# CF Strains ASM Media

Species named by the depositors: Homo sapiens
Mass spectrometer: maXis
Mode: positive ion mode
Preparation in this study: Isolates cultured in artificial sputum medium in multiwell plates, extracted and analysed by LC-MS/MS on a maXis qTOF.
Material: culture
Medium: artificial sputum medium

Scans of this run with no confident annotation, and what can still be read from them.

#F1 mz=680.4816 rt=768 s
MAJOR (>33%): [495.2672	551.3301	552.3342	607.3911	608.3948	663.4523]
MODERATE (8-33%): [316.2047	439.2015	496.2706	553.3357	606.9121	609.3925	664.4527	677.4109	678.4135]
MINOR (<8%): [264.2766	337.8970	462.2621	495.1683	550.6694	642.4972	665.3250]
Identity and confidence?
Tentative composition C42H67NO4P+. Class: Organic phosphoric acids and derivatives. (p = 0.86).
Annotated peaks: 439.2015: C26H32O4P+; 495.2672: C30H40O4P+; 551.3301: C34H48O4P+; 607.3911: C38H56O4P+; 663.4523: C42H64O4P+; 664.4527: C41H63NO4P+

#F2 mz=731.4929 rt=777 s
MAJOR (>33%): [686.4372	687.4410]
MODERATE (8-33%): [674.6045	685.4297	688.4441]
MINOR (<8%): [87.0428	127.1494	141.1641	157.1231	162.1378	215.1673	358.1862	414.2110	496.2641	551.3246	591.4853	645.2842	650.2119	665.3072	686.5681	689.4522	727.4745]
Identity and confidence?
Neutral losses: C2H7N to 686.4372. By mass alone: 127.1494 C9H19+.

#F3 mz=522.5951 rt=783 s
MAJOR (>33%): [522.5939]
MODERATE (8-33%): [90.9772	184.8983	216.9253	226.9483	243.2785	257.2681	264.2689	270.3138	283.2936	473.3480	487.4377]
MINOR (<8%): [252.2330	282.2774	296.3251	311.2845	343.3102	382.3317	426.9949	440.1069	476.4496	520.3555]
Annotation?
Tentative composition C36H76N+.

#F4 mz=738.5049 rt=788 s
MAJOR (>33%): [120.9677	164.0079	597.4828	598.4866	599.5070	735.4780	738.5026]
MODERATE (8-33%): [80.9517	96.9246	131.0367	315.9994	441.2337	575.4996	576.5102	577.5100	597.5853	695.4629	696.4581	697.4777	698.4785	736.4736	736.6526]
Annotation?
Likely the lipid PE 34:2 (C39H74NO8P, [M+Na]+). (p = 0.75).
Annotated peaks: 120.9677: C2H2O4P+; 164.0079: C2H8NNaO4P+; 597.4828: C37H66NaO4+; 598.4866: C38H64NO4+; 695.4629: C37H69NaO8P+; 696.4581: C36H68NNaO8P+; 738.5026: C39H74NNaO8P+ precursor

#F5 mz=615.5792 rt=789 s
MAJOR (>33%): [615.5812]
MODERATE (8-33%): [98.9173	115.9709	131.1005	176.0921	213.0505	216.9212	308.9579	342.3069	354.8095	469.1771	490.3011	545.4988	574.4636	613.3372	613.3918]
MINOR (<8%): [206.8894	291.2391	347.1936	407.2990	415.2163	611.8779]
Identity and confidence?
Tentative composition C38H76N2NaO2+. Another ion of the same compound would help confirm this.

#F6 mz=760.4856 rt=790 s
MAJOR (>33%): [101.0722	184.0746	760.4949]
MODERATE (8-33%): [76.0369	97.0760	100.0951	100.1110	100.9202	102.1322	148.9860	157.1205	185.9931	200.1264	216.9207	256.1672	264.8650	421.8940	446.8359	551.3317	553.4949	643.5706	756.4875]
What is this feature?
By mass alone: 101.0722 C4H9N2O+, 100.1110 C6H14N+, 97.0760 C5H9N2+.

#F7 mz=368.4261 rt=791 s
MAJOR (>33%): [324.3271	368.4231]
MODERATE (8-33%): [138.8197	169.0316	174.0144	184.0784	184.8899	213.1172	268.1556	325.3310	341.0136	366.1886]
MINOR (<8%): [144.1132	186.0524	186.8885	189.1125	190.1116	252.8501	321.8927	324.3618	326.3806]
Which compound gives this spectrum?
Tentative composition C25H54N+. This scan alone may not settle the call.

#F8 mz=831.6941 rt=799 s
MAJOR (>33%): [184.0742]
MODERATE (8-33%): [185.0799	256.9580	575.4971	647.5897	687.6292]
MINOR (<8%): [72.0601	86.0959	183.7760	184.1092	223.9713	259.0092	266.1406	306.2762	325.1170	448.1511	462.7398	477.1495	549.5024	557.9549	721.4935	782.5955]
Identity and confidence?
Ion C47H96N2O7P+, likely [M+NH4]+ of C47H92NO7P; structure open. Class: Glycerophospholipids. (p = 0.75).
Annotated peaks: 86.0959: C5H12N+; 184.1092: C6H19NO3P+; 266.1406: C14H20NO4+
